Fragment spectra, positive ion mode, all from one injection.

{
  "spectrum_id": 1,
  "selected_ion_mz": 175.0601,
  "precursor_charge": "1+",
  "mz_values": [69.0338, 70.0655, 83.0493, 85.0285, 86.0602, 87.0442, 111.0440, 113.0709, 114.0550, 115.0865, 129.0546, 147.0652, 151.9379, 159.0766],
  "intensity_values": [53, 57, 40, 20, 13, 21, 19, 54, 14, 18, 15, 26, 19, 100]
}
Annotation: Losses from the precursor: CO to 147.0652, CH2O2 to 129.0546, CH2O2 + H2O to 111.0440. Fragments with one fitting formula: 114.0550 C5H8NO2+, 87.0442 C4H7O2+, 85.0285 C4H5O2+, 70.0655 C4H8N+, 69.0338 C4H5O+. Formula: undetermined. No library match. RT 0.2 min.

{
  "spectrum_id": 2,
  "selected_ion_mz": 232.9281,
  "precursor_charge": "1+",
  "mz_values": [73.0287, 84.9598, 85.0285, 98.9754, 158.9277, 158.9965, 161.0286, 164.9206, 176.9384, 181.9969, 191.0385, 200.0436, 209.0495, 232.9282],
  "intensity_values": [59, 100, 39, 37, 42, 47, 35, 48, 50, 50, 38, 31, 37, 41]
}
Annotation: Likely inorganic or metal-containing ion. A better scan would help confirm this. Confidence 0.78. RT 0.2 min.

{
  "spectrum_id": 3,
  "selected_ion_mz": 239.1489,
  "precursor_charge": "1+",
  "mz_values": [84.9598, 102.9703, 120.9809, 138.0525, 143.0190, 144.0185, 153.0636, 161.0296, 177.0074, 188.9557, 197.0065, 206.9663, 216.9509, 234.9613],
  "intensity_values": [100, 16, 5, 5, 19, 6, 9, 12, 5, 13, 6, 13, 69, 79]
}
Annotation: The ion is C10H23O6+. Some main peaks are unassigned, so the spectrum may be mixed. RT 0.2 min.

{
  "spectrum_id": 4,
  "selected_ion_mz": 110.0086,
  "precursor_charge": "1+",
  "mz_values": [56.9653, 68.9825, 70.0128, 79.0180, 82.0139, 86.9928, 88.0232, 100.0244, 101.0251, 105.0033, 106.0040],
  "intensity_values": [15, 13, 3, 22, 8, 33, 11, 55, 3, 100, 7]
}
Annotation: Reads as magnesium adduct ion (MgC3H4NO2+). Confidence 0.88. RT 0.2 min.

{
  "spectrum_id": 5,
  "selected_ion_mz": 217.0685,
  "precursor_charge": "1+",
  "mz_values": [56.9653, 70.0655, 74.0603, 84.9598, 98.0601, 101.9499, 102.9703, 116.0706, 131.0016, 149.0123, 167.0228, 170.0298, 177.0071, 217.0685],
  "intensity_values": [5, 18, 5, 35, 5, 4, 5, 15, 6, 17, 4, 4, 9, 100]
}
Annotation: Fragments with one fitting formula: 74.0603 C3H8NO+, 70.0655 C4H8N+. Formula: undetermined. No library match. RT 0.2 min.

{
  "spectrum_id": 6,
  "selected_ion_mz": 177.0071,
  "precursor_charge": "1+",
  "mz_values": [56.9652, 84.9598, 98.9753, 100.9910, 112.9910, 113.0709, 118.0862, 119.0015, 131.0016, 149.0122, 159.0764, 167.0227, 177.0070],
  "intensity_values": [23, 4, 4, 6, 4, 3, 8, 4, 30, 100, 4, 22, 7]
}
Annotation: Reads as calcium adduct ion (CaC4H9O5+). Confidence 0.97. RT 0.3 min.

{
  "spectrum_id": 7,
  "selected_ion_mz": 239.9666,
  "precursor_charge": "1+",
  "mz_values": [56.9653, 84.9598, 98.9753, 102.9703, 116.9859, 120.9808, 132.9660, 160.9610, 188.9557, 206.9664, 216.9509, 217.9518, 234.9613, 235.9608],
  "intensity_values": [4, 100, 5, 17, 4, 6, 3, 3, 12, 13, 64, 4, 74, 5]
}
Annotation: Likely inorganic or metal-containing ion. Confidence 0.80. RT 0.3 min.

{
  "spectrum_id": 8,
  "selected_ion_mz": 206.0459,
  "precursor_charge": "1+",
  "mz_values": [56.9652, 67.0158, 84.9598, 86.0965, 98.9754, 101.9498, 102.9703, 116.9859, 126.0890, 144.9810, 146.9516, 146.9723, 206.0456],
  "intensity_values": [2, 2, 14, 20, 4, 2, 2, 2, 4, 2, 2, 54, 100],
  "assignment": ["", "C2H4NaO+", "", "C5H12N+", "H3O4S+", "", "", "", "C5H13NNaO+ from *OCC[N+](C)(C)C", "", "", "C2H4NaO4S+ loss of C3H9N", "C5H13NNaO4S+ precursor"]
}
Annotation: Likely choline sulfate, C[N+](C)(C)CCOS(=O)(=O)[O-] (C5H13NO4S, [M+Na]+). Likely class: Organic sulfuric acids and derivatives. Confidence 0.77. RT 0.3 min.
Structure candidates for C5H13NO4S [M+Na]+, most likely first: choline sulfate, C[N+](C)(C)CCOS(=O)(=O)[O-] 0.77; not listed 0.23

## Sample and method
Source given for the study: environmental samples
Instrument: Q Exactive
Preparation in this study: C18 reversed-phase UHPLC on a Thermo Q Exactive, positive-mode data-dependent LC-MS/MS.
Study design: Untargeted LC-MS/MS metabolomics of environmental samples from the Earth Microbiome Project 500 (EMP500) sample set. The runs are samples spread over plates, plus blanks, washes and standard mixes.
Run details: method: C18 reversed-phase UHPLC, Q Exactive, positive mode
Project: EMP 500 Metabolomics
Keywords: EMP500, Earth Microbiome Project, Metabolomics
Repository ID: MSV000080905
